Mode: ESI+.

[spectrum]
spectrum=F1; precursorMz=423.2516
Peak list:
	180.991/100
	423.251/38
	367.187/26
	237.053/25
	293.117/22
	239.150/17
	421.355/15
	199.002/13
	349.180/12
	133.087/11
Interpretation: Assigned ions: 367.187 C16H32O7P+, 349.180 C16H30O6P+, 293.117 C12H22O6P+, 237.053 C8H14O6P+, 180.991 C4H6O6P+, 133.087 C6H13O3+. Likely dibutyl 2-dibutoxyphosphorylbutanedioate, CCCCOC(=O)CC(C(=O)OCCCC)P(=O)(OCCCC)OCCCC (C20H39O7P, [M+H]+). Retention time: 408 s.
Possible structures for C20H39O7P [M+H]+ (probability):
  dibutyl 2-dibutoxyphosphorylbutanedioate, CCCCOC(=O)CC(C(=O)OCCCC)P(=O)(OCCCC)OCCCC (75%)
  not listed (25%)

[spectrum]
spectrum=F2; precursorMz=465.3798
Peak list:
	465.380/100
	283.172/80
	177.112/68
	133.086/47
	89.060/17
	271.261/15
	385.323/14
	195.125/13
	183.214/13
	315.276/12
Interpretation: C25H53O7+; most likely C25H52O7 as [M+H]+. No structure assigned. A better scan would help confirm this. Retention time: 408 s.
Possible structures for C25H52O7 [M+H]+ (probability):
  CCCCCCCCCCCCCOCCOCCOCCOCCOCCOCCO (26%)
  CC(C)CCCCCCCCCCOCCOCCOCCOCCOCCOCCO (6%)
  CCCCCCC(CCCCC)COCCOCCOCCOCCOCCOCCO (4%)
  CCCCCCCOCCOCCOCCOCCOCCOCCOCCCCCC (3%)
  not listed (61%)

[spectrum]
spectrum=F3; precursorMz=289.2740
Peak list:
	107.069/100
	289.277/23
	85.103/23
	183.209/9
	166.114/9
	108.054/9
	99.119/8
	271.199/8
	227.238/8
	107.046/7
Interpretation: C17H37O3+; most likely C17H36O3 as [M+H]+. No structure assigned. A better scan would help confirm this. Retention time: 409 s.
Possible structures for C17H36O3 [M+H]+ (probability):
  2-(2-tridecoxyethoxy)ethanol, CCCCCCCCCCCCCOCCOCCO (10%)
  not listed (90%)

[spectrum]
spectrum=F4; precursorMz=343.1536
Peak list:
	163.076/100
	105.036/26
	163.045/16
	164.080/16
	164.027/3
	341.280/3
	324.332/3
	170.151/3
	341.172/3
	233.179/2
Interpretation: [M+H]+ of C20H22O5; best candidate, uncertain: Di(propylene glycol) dibenzoate, CC(COCC(C)OC(=O)c1ccccc1)OC(=O)c1ccccc1. A better scan would help confirm this. Retention time: 410 s.
Possible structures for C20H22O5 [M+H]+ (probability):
  Di(propylene glycol) dibenzoate, CC(COCC(C)OC(=O)c1ccccc1)OC(=O)c1ccccc1 (58%)
  2-(2-benzoyloxypropoxy)propyl benzoate, CC(COC(=O)c1ccccc1)OCC(C)OC(=O)c1ccccc1 (7%)
  3-(3-benzoyloxypropoxy)propyl benzoate, O=C(OCCCOCCCOC(=O)c1ccccc1)c1ccccc1 (4%)
  not listed (31%)

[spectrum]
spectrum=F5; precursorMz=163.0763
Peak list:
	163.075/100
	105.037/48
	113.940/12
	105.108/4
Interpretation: Composition C10H11O2+; not identified further. A better scan would help confirm this. Retention time: 410 s.

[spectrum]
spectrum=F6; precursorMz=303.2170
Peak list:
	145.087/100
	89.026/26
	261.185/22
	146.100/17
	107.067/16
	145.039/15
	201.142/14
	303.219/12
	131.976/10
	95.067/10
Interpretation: Composition C16H31O5+; not identified further. A better scan would help confirm this. Some main peaks are unassigned, so the spectrum may be mixed. Retention time: 410 s.

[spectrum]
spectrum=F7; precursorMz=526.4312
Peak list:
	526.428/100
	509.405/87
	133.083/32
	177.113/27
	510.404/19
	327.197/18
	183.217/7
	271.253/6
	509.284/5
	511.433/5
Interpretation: Tentative composition C27H60NO8+. A better scan would help confirm this. Retention time: 411 s.

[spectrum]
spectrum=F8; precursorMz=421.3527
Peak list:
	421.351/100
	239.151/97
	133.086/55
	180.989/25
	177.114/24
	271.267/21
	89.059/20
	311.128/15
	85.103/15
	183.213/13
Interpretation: Peaks explained: 239.151 C10H23O6+, 85.103 C6H13+. C23H49O6+; most likely C23H48O6 as [M+H]+. No structure assigned. Retention time: 412 s.
Possible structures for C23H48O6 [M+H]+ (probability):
  2-[2-[2-[2-(2-tridecoxyethoxy)ethoxy]ethoxy]ethoxy]ethanol, CCCCCCCCCCCCCOCCOCCOCCOCCOCCO (30%)
  CCCCCCCC(CCCCC)OCCOCCOCCOCCOCCO (6%)
  CCCCCCCCC(CCCC)OCCOCCOCCOCCOCCO (5%)
  CCCCCCCOCCOCCOCCOCCOCCOCCCCCC (5%)
  CCCCCCCCOCCOCCOCCOCCOCCOCCCCC (3%)
  not listed (51%)

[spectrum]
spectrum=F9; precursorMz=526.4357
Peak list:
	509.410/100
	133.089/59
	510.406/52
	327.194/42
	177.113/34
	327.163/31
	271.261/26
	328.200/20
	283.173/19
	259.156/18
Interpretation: Tentative composition C27H60NO8+. A better scan would help confirm this. Retention time: 412 s.

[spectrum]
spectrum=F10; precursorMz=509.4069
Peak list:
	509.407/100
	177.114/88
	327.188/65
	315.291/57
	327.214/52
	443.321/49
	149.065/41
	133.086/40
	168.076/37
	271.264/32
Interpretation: Tentative composition C27H57O8+. A better scan would help confirm this. Some main peaks are unassigned, so the spectrum may be mixed. Retention time: 413 s.

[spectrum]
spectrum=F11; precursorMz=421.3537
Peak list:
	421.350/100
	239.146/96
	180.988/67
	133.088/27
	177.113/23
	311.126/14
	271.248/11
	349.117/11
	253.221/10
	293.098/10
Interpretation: Tentative composition C23H49O6+. A better scan would help confirm this. Some main peaks are unassigned, so the spectrum may be mixed. Retention time: 413 s.

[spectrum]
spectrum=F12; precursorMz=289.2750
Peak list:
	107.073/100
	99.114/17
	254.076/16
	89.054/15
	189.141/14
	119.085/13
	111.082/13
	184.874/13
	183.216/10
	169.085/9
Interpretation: Composition C17H37O3+; not identified further. A better scan would help confirm this. Some main peaks are unassigned, so the spectrum may be mixed. Retention time: 414 s.

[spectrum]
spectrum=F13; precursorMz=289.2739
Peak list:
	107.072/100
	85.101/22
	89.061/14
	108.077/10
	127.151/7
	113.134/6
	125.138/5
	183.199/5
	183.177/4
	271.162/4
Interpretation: Composition C17H37O3+; not identified further. A better scan would help confirm this. Some main peaks are unassigned, so the spectrum may be mixed. Retention time: 415 s.

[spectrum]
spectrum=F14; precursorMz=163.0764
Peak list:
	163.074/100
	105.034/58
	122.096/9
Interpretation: C10H11O2+; most likely C10H10O2 as [M+H]+. No structure assigned. A better scan would help confirm this. Retention time: 415 s.
Possible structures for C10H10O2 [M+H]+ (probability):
  Benzoylacetone, CC(=O)CC(=O)c1ccccc1 (32%)
  Allyl benzoate, C=CCOC(=O)c1ccccc1 (11%)
  4-phenyl-1,6-dioxaspiro[2.3]hexane, c1ccc(C2COC23CO3)cc1 (11%)
  not listed (46%)

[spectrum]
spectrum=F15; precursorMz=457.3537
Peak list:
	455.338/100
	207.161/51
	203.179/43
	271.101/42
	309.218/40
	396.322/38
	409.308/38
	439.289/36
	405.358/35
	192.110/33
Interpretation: Candidate ion formulas, none certain: C27H45N4O2+ (62% of fragment height). Retention time: 415 s.

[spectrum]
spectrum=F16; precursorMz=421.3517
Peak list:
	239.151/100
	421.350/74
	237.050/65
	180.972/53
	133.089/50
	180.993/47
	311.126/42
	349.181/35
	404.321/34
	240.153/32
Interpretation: Composition C23H49O6+; not identified further. A better scan would help confirm this. Some main peaks are unassigned, so the spectrum may be mixed. Retention time: 415 s.

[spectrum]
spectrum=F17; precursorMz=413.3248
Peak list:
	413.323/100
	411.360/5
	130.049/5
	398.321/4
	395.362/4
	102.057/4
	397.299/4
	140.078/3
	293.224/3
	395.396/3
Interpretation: Tentative composition C24H45O5+. A better scan would help confirm this. Retention time: 417 s.

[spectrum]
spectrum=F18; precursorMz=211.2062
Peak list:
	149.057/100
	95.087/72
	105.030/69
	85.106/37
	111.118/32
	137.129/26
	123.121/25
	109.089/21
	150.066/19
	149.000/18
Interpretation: Composition C14H27O+; not identified further. A better scan would help confirm this. Some main peaks are unassigned, so the spectrum may be mixed. Retention time: 419 s.

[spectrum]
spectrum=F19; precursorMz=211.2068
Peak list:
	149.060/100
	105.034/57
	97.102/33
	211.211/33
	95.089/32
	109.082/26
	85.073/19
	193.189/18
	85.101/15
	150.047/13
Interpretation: Composition C14H27O+; not identified further. A better scan would help confirm this. Some main peaks are unassigned, so the spectrum may be mixed. Retention time: 421 s.

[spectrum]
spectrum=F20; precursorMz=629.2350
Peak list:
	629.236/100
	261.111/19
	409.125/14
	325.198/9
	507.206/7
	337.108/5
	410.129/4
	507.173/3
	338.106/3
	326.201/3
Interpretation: Tentative composition C36H37O10+. Another ion of the same compound would help confirm this. Retention time: 421 s.

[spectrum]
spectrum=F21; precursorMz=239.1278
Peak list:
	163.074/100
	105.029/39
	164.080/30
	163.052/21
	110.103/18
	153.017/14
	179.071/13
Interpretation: C13H19O4+; most likely C13H18O4 as [M+H]+. No structure assigned. Class: Benzene and substituted derivatives. A better scan would help confirm this. Retention time: 422 s.
Possible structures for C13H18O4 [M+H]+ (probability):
  1-(2-hydroxypropoxy)propan-2-yl benzoate, CC(O)COCC(C)OC(=O)c1ccccc1 (30%)
  3-(3-hydroxypropoxy)propyl benzoate, O=C(OCCCOCCCO)c1ccccc1 (11%)
  2-(2-hydroxypropoxy)propyl benzoate, CC(O)COC(C)COC(=O)c1ccccc1 (5%)
  1-(1-hydroxypropan-2-yloxy)propan-2-yl benzoate, CC(CO)OCC(C)OC(=O)c1ccccc1 (5%)
  2-(1-hydroxypropan-2-yloxy)propyl benzoate, CC(CO)OC(C)COC(=O)c1ccccc1 (3%)
  not listed (46%)

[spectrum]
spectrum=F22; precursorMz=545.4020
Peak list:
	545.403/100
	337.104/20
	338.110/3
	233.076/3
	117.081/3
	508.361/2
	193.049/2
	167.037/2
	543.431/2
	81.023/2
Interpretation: Tentative composition C28H58NaO8+. Another ion of the same compound would help confirm this. Retention time: 423 s.

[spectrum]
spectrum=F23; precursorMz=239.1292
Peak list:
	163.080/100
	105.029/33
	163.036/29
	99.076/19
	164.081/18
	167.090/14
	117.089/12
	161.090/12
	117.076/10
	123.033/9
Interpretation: Composition C13H19O4+; not identified further. A better scan would help confirm this. Some main peaks are unassigned, so the spectrum may be mixed. Retention time: 424 s.

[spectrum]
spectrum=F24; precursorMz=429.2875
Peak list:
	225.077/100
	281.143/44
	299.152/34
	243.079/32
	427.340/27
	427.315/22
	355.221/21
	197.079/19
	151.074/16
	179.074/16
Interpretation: Tentative composition C23H41O7+. A better scan would help confirm this. Retention time: 425 s.

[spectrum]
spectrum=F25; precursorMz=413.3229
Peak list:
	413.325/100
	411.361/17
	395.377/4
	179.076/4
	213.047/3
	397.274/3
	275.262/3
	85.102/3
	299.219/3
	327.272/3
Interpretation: Tentative composition C24H45O5+. A better scan would help confirm this. Retention time: 425 s.

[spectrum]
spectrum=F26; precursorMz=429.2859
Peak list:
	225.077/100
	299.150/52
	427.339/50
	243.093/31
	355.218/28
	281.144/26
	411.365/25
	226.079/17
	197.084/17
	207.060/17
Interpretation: Composition C23H41O7+; not identified further. A better scan would help confirm this. Some main peaks are unassigned, so the spectrum may be mixed. Retention time: 426 s.

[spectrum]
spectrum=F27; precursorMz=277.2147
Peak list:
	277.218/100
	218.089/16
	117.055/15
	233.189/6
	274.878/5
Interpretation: Tentative composition C18H29O2+. A better scan would help confirm this. Retention time: 427 s.

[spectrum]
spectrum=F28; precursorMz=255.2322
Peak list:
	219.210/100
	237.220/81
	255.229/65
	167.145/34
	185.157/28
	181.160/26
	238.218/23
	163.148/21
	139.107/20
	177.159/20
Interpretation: No confident match or formula. Retention time: 427 s.

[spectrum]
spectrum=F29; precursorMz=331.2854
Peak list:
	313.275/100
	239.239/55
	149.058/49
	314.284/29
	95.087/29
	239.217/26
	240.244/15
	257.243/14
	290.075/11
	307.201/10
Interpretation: Tentatively the lipid MG 16:0 (C19H38O4, [M+H]+). Retention time: 429 s.

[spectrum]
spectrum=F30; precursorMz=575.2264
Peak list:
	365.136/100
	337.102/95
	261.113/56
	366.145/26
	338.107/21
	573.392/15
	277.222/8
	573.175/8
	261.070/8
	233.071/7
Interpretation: C31H36NaO9+; most likely C31H36O9 as [M+Na]+. No structure assigned. Retention time: 430 s.

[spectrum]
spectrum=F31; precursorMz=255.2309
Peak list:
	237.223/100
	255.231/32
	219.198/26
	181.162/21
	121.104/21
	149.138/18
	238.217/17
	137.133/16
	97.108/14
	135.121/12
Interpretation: Fragments: 237.223 C16H29O+, 137.133 C10H17+. C16H31O2+; most likely C16H30O2 as [M+H]+. No structure assigned. Retention time: 430 s.

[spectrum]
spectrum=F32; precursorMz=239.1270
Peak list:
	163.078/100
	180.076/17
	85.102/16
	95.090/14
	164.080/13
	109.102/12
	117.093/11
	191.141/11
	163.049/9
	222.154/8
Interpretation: Composition C13H19O4+; not identified further. A better scan would help confirm this. Some main peaks are unassigned, so the spectrum may be mixed. Retention time: 431 s.

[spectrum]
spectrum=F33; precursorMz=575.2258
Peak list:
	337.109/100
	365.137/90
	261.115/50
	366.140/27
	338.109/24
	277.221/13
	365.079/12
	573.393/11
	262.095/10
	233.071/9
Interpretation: C31H36NaO9+; most likely C31H36O9 as [M+Na]+. No structure assigned. A better scan would help confirm this. Retention time: 432 s.

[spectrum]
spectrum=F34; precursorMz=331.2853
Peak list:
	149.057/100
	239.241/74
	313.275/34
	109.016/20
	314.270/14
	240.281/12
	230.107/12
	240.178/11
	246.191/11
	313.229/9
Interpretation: Composition C19H39O4+; not identified further. A better scan would help confirm this. Some main peaks are unassigned, so the spectrum may be mixed. Retention time: 433 s.

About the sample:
Organism or sample type: Homo sapiens
Instrument: maXis
Study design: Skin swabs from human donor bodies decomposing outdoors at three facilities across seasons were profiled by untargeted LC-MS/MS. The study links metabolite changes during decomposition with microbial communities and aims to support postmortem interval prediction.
Treatment: decomposition of donor body outdoors
Method: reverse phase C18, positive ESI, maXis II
Material: skin swab
Clinical group: deceased
Extract: 80% methanol
Data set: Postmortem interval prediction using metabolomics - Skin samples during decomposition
